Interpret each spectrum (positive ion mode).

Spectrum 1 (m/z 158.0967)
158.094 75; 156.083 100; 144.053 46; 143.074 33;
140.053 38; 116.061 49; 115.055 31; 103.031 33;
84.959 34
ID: Ion formula probably C11H12N+. RT 26.2 min. Collision energy 15.

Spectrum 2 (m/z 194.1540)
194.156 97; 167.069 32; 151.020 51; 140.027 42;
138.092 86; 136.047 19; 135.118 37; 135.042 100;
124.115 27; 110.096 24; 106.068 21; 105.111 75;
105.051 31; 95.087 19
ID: Precursor loses C4H8 to 138.092. Ion formula probably C12H20NO+. This scan alone may not settle the call. Some main peaks are unassigned, so the spectrum may be mixed. RT 26.4 min. Collision energy 15.

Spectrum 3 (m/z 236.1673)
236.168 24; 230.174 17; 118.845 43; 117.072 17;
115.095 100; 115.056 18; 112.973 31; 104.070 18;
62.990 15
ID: Fragments with one fitting formula: 115.095 C4H11N4+, 104.070 C4H10NO2+. No confident formula. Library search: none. RT 26.5 min. Collision energy 15.

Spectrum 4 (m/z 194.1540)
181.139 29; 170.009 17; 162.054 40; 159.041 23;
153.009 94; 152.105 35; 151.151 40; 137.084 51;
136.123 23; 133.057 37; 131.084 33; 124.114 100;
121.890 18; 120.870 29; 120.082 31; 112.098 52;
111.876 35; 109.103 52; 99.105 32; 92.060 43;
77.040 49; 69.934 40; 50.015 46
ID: Precursor loses C3H6 to 152.105. Ion formula probably C12H20NO+. This scan alone may not settle the call. Some main peaks are unassigned, so the spectrum may be mixed. RT 26.5 min. Collision energy 15.

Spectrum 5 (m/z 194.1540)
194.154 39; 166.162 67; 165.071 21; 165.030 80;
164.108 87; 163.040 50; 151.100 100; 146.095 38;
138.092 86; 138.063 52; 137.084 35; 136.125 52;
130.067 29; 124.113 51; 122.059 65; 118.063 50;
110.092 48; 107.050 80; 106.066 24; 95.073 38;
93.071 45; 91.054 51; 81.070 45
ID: Precursor loses C4H8 to 138.092. Peaks explained: 164.108 C10H14NO+, 138.092 C8H12NO+, 124.113 C8H14N+, 122.059 C7H8NO+, 107.050 C7H7O+, 91.054 C7H7+. Ion formula probably C12H20NO+. RT 26.5 min. Collision energy 15.

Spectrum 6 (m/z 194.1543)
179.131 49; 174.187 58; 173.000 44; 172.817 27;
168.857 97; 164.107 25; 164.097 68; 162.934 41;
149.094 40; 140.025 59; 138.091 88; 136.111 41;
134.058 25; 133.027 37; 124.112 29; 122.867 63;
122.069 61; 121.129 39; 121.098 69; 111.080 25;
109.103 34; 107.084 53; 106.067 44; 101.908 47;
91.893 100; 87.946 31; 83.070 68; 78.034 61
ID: Precursor loses C4H8 to 138.091. Ion formula probably C12H20NO+. This scan alone may not settle the call. Some main peaks are unassigned, so the spectrum may be mixed. RT 26.7 min. Collision energy 15.

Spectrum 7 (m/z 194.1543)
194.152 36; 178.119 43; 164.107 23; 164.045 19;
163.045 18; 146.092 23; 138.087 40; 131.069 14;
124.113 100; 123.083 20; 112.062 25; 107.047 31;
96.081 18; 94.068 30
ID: Ion formula probably C12H20NO+. This scan alone may not settle the call. Some main peaks are unassigned, so the spectrum may be mixed. RT 26.7 min. Collision energy 15.

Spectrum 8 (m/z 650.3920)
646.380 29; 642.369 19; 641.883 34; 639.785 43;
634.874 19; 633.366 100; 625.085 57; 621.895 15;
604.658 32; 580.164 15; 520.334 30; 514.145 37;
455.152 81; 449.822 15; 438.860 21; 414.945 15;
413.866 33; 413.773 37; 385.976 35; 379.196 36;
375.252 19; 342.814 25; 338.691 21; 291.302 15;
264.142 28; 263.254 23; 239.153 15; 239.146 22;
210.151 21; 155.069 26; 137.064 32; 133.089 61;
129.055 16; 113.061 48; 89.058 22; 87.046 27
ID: Precursor loses NH3 to 633.366. Fragments with one fitting formula: 113.061 C6H9O2+, 89.058 C4H9O2+. No confident formula. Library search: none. RT 26.7 min. Collision energy 15.

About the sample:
Mass spectrometer: Waters SYNAPT G2-S
